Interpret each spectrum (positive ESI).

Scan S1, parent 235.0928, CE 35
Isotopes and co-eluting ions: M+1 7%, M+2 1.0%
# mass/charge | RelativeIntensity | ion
56.050 | 6093 | C3H6N+ loss of C5H9NO6
60.044 | 299 | 
74.060 | 876 | C3H8NO+ loss of C5H7NO5
86.060 | 1188 | C4H8NO+ loss of C4H7NO5
88.039 | 585 | C3H6NO2+ loss of C5H9NO4
102.055 | 9999 | C4H8NO2+ from *CCNCC(=O)O
114.055 | 710 | C5H8NO2+ loss of C3H7NO4
132.065 | 3213 | C5H10NO3+ loss of C3H5NO3
143.081 | 267 | 
160.060 | 2549 | C6H10NO4+ from *CCN(CC(=O)O)CC(=O)O
189.087 | 1279 | C7H13N2O4+ loss of CH2O2
217.082 | 620 | C8H13N2O5+ loss of H2O
235.092 | 1185 | precursor
Which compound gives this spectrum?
Likely Ethylenediaminetriacetic acid, O=C(O)CNCCN(CC(=O)O)CC(=O)O (C8H14N2O6, [M+H]+). Observed at 14.7 min.
Possible structures for C8H14N2O6 [M+H]+ (probability): Ethylenediaminetriacetic acid, O=C(O)CNCCN(CC(=O)O)CC(=O)O, p=71%; other, p=29%

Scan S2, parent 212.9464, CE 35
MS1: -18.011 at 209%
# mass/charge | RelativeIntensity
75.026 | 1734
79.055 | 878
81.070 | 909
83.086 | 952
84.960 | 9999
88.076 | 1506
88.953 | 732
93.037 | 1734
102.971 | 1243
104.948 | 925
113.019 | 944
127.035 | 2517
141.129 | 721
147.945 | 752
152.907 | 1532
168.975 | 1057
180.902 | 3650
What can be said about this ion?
Likely inorganic or metal-containing ion. Observed at 14.7 min.

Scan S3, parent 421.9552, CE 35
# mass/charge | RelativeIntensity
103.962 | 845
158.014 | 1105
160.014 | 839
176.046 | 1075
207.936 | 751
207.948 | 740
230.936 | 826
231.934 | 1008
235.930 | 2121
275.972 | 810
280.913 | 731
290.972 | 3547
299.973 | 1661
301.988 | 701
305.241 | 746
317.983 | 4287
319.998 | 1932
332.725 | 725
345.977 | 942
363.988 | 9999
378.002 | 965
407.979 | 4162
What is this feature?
Likely inorganic or metal-containing ion. The spectrum may be mixed. Observed at 14.7 min.

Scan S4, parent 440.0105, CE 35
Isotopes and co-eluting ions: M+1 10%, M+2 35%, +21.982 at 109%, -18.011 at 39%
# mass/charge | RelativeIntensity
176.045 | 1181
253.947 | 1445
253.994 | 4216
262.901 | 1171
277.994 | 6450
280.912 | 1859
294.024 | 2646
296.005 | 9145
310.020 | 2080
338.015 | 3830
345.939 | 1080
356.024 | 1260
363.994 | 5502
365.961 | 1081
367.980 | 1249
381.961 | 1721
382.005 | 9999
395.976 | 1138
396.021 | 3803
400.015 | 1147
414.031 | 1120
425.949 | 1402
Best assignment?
Losses from the precursor: CO2 to 396.021. Candidate ion formulas, none certain: C9H16ClN3O13P+ (79% of fragment height); C8H16N3O14P2+ (76% of fragment height). Observed at 14.6 min.

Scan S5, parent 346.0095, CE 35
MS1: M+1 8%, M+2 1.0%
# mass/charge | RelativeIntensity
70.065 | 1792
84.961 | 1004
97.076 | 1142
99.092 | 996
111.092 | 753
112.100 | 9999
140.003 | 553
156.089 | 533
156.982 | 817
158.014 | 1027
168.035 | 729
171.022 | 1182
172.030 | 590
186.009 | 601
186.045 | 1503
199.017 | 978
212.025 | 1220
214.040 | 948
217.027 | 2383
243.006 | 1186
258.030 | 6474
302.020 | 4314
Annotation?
Losses from the precursor: CO2 to 302.020. Small ions: 111.092 C6H11N2+, 99.092 C5H11N2+, 97.076 C5H9N2+, 70.065 C4H8N+. Observed at 14.7 min.

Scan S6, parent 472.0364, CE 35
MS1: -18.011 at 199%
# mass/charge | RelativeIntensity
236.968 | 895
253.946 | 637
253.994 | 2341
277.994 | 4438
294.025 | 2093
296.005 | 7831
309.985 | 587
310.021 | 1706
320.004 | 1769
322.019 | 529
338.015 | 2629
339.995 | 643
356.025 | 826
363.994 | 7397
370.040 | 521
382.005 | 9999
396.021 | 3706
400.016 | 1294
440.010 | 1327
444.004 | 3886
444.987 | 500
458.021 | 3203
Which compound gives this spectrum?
Losses from the precursor: C2H4 to 444.004, CH4O to 440.010, C6H8O6 to 296.005. Candidate ion formulas, none certain: C18H18NO10S2+ (97% of fragment height). Assuming C18H18NO10S2+: assigned ions: 458.021 C17H16NO10S2+, 444.004 C16H14NO10S2+, 440.010 C17H14NO9S2+, 400.016 C15H14NO8S2+, 396.021 C16H14NO7S2+, 382.005 C15H12NO7S2+, 363.994 C15H10NO6S2+, 356.025 C14H14NO6S2+, 339.995 C13H10NO6S2+, 322.019 C13H8NO9+, 310.021 C13H12NO4S2+, 309.985 C12H8NO5S2+. Observed at 14.7 min.

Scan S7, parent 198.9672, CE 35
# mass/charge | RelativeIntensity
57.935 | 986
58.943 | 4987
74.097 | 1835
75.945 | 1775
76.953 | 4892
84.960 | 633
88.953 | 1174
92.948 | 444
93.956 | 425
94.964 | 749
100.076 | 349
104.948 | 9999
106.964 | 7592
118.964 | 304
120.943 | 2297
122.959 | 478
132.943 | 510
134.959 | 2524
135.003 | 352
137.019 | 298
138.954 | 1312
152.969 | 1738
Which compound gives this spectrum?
Likely inorganic or metal-containing ion. The spectrum may be mixed. Observed at 14.6 min.

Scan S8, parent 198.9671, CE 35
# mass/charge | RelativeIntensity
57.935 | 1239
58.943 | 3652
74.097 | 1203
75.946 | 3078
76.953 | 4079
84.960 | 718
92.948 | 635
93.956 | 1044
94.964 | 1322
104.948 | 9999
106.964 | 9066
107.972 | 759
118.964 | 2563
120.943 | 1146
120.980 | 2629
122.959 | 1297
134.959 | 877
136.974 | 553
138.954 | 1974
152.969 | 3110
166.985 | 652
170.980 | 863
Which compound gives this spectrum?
Likely inorganic or metal-containing ion. The spectrum may be mixed. Observed at 14.6 min.

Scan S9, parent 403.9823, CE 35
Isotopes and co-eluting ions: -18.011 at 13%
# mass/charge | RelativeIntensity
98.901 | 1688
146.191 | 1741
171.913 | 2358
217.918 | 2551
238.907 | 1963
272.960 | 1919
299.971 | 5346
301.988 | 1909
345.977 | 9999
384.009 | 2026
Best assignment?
Likely inorganic or metal-containing ion. Observed at 14.7 min.

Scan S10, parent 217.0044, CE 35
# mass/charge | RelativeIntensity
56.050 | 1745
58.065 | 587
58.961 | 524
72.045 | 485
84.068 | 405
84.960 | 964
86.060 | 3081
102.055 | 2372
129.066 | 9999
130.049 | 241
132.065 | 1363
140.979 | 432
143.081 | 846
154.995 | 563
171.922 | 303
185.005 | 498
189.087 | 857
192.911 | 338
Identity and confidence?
Candidate ion formulas, none certain: C5H10KN2O3S+ (63% of fragment height). Observed at 14.6 min.

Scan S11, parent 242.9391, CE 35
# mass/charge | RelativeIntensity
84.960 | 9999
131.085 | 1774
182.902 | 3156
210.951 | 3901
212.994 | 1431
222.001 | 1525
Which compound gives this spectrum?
Likely inorganic or metal-containing ion. Observed at 14.6 min.

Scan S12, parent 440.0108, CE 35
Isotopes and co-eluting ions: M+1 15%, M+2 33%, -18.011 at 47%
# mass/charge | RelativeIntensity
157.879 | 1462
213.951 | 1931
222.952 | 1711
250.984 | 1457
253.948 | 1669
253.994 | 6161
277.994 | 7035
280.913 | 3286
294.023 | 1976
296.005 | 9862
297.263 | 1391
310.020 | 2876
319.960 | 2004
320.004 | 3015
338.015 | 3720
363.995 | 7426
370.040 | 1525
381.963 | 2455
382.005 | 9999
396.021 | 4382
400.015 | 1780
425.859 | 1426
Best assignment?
Losses from the precursor: CO2 to 396.021. Observed at 14.7 min.

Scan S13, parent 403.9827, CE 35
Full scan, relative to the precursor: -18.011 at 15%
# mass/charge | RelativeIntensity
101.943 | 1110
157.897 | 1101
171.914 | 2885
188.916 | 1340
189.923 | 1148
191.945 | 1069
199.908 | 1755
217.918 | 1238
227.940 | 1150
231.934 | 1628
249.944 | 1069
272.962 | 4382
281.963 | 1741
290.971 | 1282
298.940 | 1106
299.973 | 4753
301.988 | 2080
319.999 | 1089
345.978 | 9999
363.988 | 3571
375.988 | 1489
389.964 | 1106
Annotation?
Likely inorganic or metal-containing ion. Observed at 14.6 min.

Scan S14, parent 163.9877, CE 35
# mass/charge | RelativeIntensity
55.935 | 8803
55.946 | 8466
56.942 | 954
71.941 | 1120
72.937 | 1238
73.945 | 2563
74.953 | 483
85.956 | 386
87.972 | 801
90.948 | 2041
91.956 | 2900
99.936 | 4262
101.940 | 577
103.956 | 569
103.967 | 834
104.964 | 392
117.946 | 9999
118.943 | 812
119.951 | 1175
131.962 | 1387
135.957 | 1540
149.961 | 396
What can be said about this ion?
Likely inorganic or metal-containing ion. The spectrum may be mixed. Observed at 14.6 min.

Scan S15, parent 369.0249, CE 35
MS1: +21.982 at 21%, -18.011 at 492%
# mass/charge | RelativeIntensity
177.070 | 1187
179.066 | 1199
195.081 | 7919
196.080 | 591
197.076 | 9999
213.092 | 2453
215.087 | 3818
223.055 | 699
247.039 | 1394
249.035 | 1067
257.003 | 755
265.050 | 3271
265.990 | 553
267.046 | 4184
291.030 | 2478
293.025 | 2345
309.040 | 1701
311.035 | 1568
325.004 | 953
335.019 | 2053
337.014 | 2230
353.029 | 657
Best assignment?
Candidate ion formulas, none certain: C10H15N2O9P2+ (68% of fragment height). Observed at 14.7 min.

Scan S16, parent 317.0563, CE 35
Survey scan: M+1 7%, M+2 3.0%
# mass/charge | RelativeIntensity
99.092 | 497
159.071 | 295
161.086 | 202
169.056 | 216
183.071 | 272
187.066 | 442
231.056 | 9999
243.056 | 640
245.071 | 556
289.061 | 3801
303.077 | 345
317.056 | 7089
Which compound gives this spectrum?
Losses from the precursor: CO to 289.061, C3H2O3 to 231.056. Observed at 14.7 min.

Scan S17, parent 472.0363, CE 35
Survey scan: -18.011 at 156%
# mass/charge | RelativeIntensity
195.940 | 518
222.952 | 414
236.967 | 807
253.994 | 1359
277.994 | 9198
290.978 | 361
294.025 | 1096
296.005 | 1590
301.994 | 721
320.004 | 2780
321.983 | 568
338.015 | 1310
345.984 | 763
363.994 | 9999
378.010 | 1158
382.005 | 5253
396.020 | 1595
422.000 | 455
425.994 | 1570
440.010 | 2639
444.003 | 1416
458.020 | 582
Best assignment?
Losses from the precursor: CH4O to 440.010, C2H6O to 425.994, C6H8O6 to 296.005. Candidate ion formulas, none certain: C18H18NO10S2+ (93% of fragment height). Observed at 14.6 min.

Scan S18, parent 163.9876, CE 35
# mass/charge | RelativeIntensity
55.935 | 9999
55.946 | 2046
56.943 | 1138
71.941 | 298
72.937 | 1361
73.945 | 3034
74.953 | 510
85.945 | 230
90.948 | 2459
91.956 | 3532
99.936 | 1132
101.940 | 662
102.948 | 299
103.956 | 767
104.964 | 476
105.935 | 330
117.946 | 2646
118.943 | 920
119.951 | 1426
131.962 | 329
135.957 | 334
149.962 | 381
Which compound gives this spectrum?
Likely inorganic or metal-containing ion. The spectrum may be mixed. Observed at 14.7 min.

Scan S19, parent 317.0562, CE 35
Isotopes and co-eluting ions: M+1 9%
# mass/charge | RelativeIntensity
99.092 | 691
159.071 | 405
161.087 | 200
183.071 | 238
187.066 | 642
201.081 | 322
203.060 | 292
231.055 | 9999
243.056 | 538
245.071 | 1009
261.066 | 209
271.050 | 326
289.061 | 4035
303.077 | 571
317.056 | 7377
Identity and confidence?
Losses from the precursor: CO to 289.061, C3H2O3 to 231.055. Small ions: 99.092 C5H11N2+. Observed at 14.6 min.

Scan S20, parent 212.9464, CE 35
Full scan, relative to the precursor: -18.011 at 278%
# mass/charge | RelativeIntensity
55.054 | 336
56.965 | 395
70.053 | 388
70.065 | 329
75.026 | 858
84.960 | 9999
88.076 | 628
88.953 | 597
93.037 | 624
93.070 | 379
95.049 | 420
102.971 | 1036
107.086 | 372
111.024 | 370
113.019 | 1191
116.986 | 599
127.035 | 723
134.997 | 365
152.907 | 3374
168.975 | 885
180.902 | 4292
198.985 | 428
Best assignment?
Likely inorganic or metal-containing ion. Observed at 14.6 min.

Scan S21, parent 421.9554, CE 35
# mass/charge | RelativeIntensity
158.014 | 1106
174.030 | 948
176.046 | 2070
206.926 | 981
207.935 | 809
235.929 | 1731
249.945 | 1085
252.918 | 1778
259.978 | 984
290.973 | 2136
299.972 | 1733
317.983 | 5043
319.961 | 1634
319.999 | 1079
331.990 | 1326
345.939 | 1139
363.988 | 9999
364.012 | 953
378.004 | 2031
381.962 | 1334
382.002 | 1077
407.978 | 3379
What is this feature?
Likely inorganic or metal-containing ion. The spectrum may be mixed. Observed at 14.6 min.

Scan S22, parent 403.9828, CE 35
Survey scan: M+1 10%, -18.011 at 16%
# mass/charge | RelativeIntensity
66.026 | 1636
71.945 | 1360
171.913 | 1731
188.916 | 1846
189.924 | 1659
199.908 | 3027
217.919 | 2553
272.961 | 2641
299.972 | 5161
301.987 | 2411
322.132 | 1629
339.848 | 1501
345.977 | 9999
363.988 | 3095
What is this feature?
Likely inorganic or metal-containing ion. Observed at 14.7 min.

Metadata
MS platform: Thermo Orbitrap ID-X tribrid
Run type: pooled QC
This injection: material: Blood (plasma); chromatography: Reversed phase; Thermo Accucore C18 (100 2.1mm, 2.6um)
Data set: Metabolomics of COVID patients
Accession: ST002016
